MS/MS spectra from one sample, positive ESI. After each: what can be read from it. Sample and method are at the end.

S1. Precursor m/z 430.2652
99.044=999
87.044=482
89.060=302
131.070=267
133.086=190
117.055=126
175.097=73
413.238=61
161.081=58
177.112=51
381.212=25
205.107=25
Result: [M+NH4]+ of C18H36O10; a weak lead is COC(=O)CCOCCOCCOCCOCCOCCOCCOCCO or something close to it. Confidence 0.51. It comes off at 4.7 min.
Chance of each structure for C18H36O10 [M+NH4]+: COC(=O)CCOCCOCCOCCOCCOCCOCCOCCO 27%; none of these 73%
Peak formulas, by exact mass: 413.238 C18H37O10+; 177.112 C8H17O4+; 175.097 C8H15O4+; 161.081 C7H13O4+; 133.086 C6H13O3+; 131.070 C6H11O3+; 117.055 C5H9O3+; 99.044 C5H7O2+; 89.060 C4H9O2+; 87.044 C4H7O2+

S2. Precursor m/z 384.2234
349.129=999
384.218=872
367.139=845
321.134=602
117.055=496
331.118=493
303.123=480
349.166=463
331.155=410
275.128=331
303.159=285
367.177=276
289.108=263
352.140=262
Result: Low-mass fragments fit 117.055 C5H9O3+. It comes off at 4.8 min.

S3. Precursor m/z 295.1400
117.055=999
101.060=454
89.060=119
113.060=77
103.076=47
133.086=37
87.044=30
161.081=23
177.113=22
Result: Likely formula C12H22O8 ([M+H]+, ion C12H23O8+). Confidence 0.86. It comes off at 4.4 min.
Chance of each structure for C12H22O8 [M+H]+: COC(=O)COCCOCCOCCOCC(=O)OC 18%; O=C(O)CCOCCOCCOCCOCCC(=O)O 6%; COCC(=O)OCCOCCOCCOC(=O)COC 3%; none of these 73%
Peak formulas, by exact mass: 117.055 C5H9O3+; 113.060 C6H9O2+; 103.076 C5H11O2+; 101.060 C5H9O2+; 89.060 C4H9O2+

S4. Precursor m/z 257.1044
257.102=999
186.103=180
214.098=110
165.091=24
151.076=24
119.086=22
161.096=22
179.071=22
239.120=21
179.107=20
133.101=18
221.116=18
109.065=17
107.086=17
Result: Losses from the precursor: HNCO to 214.098. Low-mass fragments fit 165.091 C10H13O2+, 151.076 C9H11O2+, 133.101 C10H13+, 119.086 C9H11+, 109.065 C7H9O+, 107.086 C8H11+. It comes off at 4.5 min.

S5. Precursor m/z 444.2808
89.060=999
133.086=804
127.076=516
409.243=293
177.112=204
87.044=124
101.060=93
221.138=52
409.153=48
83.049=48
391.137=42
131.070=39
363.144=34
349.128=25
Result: Likely formula C19H38O10 ([M+NH4]+, ion C19H42NO10+). Confidence 0.89. It comes off at 4.8 min.
Peak formulas, by exact mass: 409.243 C19H37O9+; 221.138 C10H21O5+; 177.112 C8H17O4+; 133.086 C6H13O3+; 127.076 C7H11O2+; 101.060 C5H9O2+; 89.060 C4H9O2+; 87.044 C4H7O2+; 83.049 C5H7O+

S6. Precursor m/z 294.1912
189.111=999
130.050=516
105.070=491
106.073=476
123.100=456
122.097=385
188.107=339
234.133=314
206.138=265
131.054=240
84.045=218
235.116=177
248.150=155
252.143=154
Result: Best ion formula, uncertain: C13H28NO6+. This ion alone may not settle the call. It comes off at 4.8 min.

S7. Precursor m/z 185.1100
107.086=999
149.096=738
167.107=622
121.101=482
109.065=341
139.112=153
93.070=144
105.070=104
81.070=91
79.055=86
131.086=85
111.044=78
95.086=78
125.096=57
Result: Low-mass fragments fit 121.101 C9H13+, 107.086 C8H11+, 95.086 C7H11+, 93.070 C7H9+, 81.070 C6H9+, 79.055 C6H7+. It comes off at 4.6 min.

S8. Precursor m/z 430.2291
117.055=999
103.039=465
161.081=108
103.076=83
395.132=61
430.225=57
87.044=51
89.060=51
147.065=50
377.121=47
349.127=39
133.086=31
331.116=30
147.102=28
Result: [M+NH4]+ of C17H32O11, probably COC(=O)COCCOCCOCCOCCOCCOCCOCC(=O)O. Likely class: Carboxylic acids and derivatives. Confidence 0.72. It comes off at 4.5 min.
Chance of each structure for C17H32O11 [M+NH4]+: COC(=O)COCCOCCOCCOCCOCCOCCOCC(=O)O 72%; none of these 28%
Peak formulas, by exact mass: 430.225 precursor; 161.081 C7H13O4+ (*CCOCCOCC(=O)OC); 147.065 C6H11O4+; 117.055 C5H9O3+ (*CCOCC(=O)OC); 103.076 C5H11O2+; 103.039 C4H7O3+; 89.060 C4H9O2+; 87.044 C4H7O2+

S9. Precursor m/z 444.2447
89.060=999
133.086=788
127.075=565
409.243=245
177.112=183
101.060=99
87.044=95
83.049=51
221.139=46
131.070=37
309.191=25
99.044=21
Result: Best ion formula, uncertain: C18H38NO11+. Confidence 0.53. It comes off at 4.8 min.
Peak formulas, by exact mass: 221.139 C10H21O5+; 177.112 C8H17O4+; 133.086 C6H13O3+; 127.075 C7H11O2+; 101.060 C5H9O2+; 89.060 C4H9O2+; 87.044 C4H7O2+; 83.049 C5H7O+

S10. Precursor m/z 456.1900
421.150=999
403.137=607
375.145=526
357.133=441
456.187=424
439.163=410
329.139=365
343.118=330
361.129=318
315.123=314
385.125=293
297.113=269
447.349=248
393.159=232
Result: Losses from the precursor: NH3 to 439.163. It comes off at 4.4 min.

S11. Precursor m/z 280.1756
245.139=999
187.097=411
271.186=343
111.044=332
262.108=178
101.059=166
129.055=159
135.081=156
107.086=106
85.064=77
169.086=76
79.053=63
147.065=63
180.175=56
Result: [M+NH4]+ of C12H22O6; a weak lead is bis(2-hydroxypropyl) hexanedioate, CC(O)COC(=O)CCCCC(=O)OCC(C)O or something close to it. Likely class: Fatty Acyls. Confidence 0.50. It comes off at 4.6 min.
Chance of each structure for C12H22O6 [M+NH4]+: bis(2-hydroxypropyl) hexanedioate, CC(O)COC(=O)CCCCC(=O)OCC(C)O 39%; bis(1-hydroxypropan-2-yl) hexanedioate, CC(CO)OC(=O)CCCCC(=O)OC(C)CO 7%; bis(3-hydroxypropyl) hexanedioate, O=C(CCCCC(=O)OCCCO)OCCCO 4%; none of these 50%
Peak formulas, by exact mass: 245.139 C12H21O5+; 187.097 C9H15O4+; 169.086 C9H13O3+; 147.065 C6H11O4+; 135.081 C9H11O+; 129.055 C6H9O3+; 111.044 C6H7O2+; 107.086 C8H11+; 85.064 C5H9O+; 79.053 C6H7+

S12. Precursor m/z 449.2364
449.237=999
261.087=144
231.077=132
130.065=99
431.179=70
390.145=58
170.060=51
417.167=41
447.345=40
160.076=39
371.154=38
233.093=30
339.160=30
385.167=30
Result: Ion formula C19H38NaO10+; adduct and structure open. This ion alone may not settle the call. It comes off at 4.9 min.

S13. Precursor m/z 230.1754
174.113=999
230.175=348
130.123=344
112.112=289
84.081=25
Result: [M+H]+ of C12H23NO3, probably Icaridin, CCC(C)OC(=O)N1CCCCC1CCO. Likely class: Piperidines. Confidence 0.81. It comes off at 4.7 min.
Chance of each structure for C12H23NO3 [M+H]+: Icaridin, CCC(C)OC(=O)N1CCCCC1CCO 81%; none of these 19%
Peak formulas, by exact mass: 230.175 precursor; 174.113 C8H16NO3+ (*OC(=O)N1CCCCC1CCO); 130.123 C7H16NO+ (*N1CCCCC1CCO); 112.112 C7H14N+

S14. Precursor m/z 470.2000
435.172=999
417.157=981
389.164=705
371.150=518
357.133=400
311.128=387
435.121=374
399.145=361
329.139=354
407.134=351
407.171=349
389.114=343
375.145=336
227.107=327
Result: Unassigned. It comes off at 4.7 min.

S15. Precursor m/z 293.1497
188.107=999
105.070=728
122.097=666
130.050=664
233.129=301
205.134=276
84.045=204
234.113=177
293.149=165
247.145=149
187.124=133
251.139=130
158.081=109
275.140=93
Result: [M+H]+ of C15H20N2O4, probably 2-acetamido-5-oxo-5-(2-phenylethylamino)pentanoic acid, CC(=O)NC(CCC(=O)NCCc1ccccc1)C(=O)O. Likely class: Carboxylic acids and derivatives. Confidence 0.70. It comes off at 4.8 min.
Chance of each structure for C15H20N2O4 [M+H]+: 2-acetamido-5-oxo-5-(2-phenylethylamino)pentanoic acid, CC(=O)NC(CCC(=O)NCCc1ccccc1)C(=O)O 70%; none of these 30%
Peak formulas, by exact mass: 293.149 precursor; 275.140 C15H19N2O3+; 251.139 C13H19N2O3+; 247.145 C14H19N2O2+; 234.113 C13H16NO3+ (*C(CCC(=O)NCCc1ccccc1)C(=O)O); 233.129 C13H17N2O2+; 205.134 C12H17N2O+; 188.107 C12H14NO+; 187.124 C12H15N2+; 158.081 C7H12NO3+; 130.050 C5H8NO3+ (*CC(NC(C)=O)C(=O)O); 122.097 C8H12N+ (*NCCc1ccccc1); 105.070 C8H9+ (*CCc1ccccc1); 84.045 C4H6NO+

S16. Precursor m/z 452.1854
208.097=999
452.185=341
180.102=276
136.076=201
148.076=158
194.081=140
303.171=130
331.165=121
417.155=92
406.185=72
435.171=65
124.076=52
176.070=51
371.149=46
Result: Likely formula C21H29N3O6S ([M+H]+, ion C21H30N3O6S+). Likely class: Carboxylic acids and derivatives. Confidence 0.77. It comes off at 4.8 min.
Peak formulas, by exact mass: 452.185 precursor; 331.165 C18H23N2O4+; 303.171 C17H23N2O3+; 208.097 C11H14NO3+; 194.081 C10H12NO3+; 180.102 C10H14NO2+; 176.070 C10H10NO2+; 148.076 C9H10NO+; 136.076 C8H10NO+; 124.076 C7H10NO+

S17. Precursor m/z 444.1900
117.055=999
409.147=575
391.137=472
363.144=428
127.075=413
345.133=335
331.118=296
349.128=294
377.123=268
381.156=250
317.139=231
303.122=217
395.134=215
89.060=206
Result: Low-mass fragments fit 127.075 C7H11O2+, 117.055 C5H9O3+, 89.060 C4H9O2+. Commonly read as 89.060 (polyethylene glycol unit), though other structures fit. It comes off at 4.9 min.

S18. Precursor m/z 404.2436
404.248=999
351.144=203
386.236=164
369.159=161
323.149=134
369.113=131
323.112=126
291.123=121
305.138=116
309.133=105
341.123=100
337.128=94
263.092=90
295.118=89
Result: No confident match or formula. It comes off at 4.9 min.

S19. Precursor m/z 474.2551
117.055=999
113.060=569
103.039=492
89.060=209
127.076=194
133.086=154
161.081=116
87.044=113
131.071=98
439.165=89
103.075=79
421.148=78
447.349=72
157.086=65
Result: [M+NH4]+ of C19H36O12; a weak lead is COC(=O)COCCOCCOCCOCCOCCOCCOCCOCC(=O)O or something close to it. Likely class: Carboxylic acids and derivatives. Confidence 0.51. It comes off at 4.7 min.
Chance of each structure for C19H36O12 [M+NH4]+: COC(=O)COCCOCCOCCOCCOCCOCCOCCOCC(=O)O 21%; none of these 79%
Peak formulas, by exact mass: 161.081 C7H13O4+; 157.086 C8H13O3+; 133.086 C6H13O3+; 131.071 C6H11O3+; 127.076 C7H11O2+; 117.055 C5H9O3+; 113.060 C6H9O2+; 103.075 C5H11O2+; 103.039 C4H7O3+; 89.060 C4H9O2+; 87.044 C4H7O2+

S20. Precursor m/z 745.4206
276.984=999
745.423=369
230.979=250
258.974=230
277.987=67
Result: Best ion formula, uncertain: C32H66NaO17+. This ion alone may not settle the call. It comes off at 5.0 min.

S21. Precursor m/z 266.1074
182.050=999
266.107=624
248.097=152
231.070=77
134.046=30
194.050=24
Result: [M+H]+ of C11H15N5OS, probably CSc1nc(NCC=C(C)CO)c2[nH]cnc2n1. Likely class: Imidazopyrimidines. Confidence 0.80. It comes off at 4.7 min.
Chance of each structure for C11H15N5OS [M+H]+: CSc1nc(NCC=C(C)CO)c2[nH]cnc2n1 80%; none of these 20%
Peak formulas, by exact mass: 266.107 precursor; 248.097 C11H14N5S+; 231.070 C11H11N4S+; 182.050 C6H8N5S+ (*Nc1nc(SC)nc2nc[nH]c12)

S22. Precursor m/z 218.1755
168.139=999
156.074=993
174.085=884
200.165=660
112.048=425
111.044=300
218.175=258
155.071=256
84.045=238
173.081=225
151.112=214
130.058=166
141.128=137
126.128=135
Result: Best ion formula, uncertain: C11H24NO3+. It comes off at 4.6 min.

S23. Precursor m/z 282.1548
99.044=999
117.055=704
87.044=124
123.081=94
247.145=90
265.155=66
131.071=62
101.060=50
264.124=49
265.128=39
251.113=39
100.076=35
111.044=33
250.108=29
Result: Likely formula C11H20O7 ([M+NH4]+, ion C11H24NO7+). Confidence 0.79. It comes off at 4.6 min.
Peak formulas, by exact mass: 131.071 C6H11O3+; 123.081 C8H11O+; 117.055 C5H9O3+; 101.060 C5H9O2+; 99.044 C5H7O2+; 87.044 C4H7O2+

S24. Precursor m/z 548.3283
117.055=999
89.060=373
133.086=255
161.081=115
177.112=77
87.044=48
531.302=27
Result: [M+NH4]+ of C23H46O13, probably COC(=O)COCCOCCOCCOCCOCCOCCOCCOCCOCCOCCO. Likely class: Carboxylic acids and derivatives. Confidence 0.73. It comes off at 4.9 min.
Chance of each structure for C23H46O13 [M+NH4]+: COC(=O)COCCOCCOCCOCCOCCOCCOCCOCCOCCOCCO 73%; O=C(O)CCOCCOCCOCCOCCOCCOCCOCCOCCOCCOCCO 4%; none of these 23%
Peak formulas, by exact mass: 177.112 C8H17O4+ (*CCOCCOCCOCCO); 161.081 C7H13O4+; 133.086 C6H13O3+ (*CCOCCOCCO); 117.055 C5H9O3+; 89.060 C4H9O2+ (*CCOCCO); 87.044 C4H7O2+

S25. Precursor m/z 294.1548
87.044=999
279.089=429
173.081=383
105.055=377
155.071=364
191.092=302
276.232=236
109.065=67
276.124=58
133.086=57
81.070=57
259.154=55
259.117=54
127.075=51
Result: [M+NH4]+ of C12H20O7; a weak lead is 3R-[3R-(3R-Hydroxybutyryloxy)-butyryloxy)buteric acid, CC(O)CC(=O)OC(C)CC(=O)OC(C)CC(=O)O or something close to it. Confidence 0.50. It comes off at 5.0 min.
Chance of each structure for C12H20O7 [M+NH4]+: 3R-[3R-(3R-Hydroxybutyryloxy)-butyryloxy)buteric acid, CC(O)CC(=O)OC(C)CC(=O)OC(C)CC(=O)O 35%; none of these 65%
Peak formulas, by exact mass: 259.117 C12H19O6+; 191.092 C8H15O5+; 173.081 C8H13O4+; 155.071 C8H11O3+; 133.086 C6H13O3+; 127.075 C7H11O2+; 109.065 C7H9O+; 105.055 C4H9O3+; 87.044 C4H7O2+; 81.070 C6H9+

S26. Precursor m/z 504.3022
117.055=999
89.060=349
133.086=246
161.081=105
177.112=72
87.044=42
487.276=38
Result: [M+NH4]+ of C21H42O12, probably COC(=O)COCCOCCOCCOCCOCCOCCOCCOCCOCCO. Likely class: Carboxylic acids and derivatives. Confidence 0.79. It comes off at 4.8 min.
Chance of each structure for C21H42O12 [M+NH4]+: COC(=O)COCCOCCOCCOCCOCCOCCOCCOCCOCCO 79%; none of these 21%
Peak formulas, by exact mass: 177.112 C8H17O4+ (*CCOCCOCCOCCO); 161.081 C7H13O4+; 133.086 C6H13O3+ (*CCOCCOCCO); 117.055 C5H9O3+; 89.060 C4H9O2+ (*CCOCCO); 87.044 C4H7O2+

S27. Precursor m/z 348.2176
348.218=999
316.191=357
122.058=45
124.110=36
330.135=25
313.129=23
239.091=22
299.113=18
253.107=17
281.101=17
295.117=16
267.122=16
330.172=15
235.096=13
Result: Best ion formula, uncertain: C20H30NO4+. Confidence 0.66. It comes off at 4.9 min.
Peak formulas, by exact mass: 348.218 precursor; 316.191 C19H26NO3+

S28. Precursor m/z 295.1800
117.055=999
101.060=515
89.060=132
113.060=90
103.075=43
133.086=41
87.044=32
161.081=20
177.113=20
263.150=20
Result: Low-mass fragments fit 117.055 C5H9O3+, 101.060 C5H9O2+, 89.060 C4H9O2+. It comes off at 4.4 min.

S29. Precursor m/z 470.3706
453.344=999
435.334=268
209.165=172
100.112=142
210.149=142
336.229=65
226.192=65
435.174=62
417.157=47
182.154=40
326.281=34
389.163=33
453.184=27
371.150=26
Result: Tentatively O=C1CCCCC(=O)NCCCCCCNC(=O)CCCCC(=O)NCCCCCCN1 (C24H44N4O4, [M+NH4]+). Likely class: Lactams. Confidence 0.65. It comes off at 4.7 min.
Chance of each structure for C24H44N4O4 [M+NH4]+: O=C1CCCCC(=O)NCCCCCCNC(=O)CCCCC(=O)NCCCCCCN1 65%; none of these 35%
Peak formulas, by exact mass: 453.344 C24H45N4O4+; 435.334 C24H43N4O3+; 226.192 C12H24N3O+; 210.149 C12H20NO2+; 209.165 C12H21N2O+; 182.154 C11H20NO+; 100.112 C6H14N+

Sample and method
Source given for the study: environmental samples
Acquired on: Q Exactive
This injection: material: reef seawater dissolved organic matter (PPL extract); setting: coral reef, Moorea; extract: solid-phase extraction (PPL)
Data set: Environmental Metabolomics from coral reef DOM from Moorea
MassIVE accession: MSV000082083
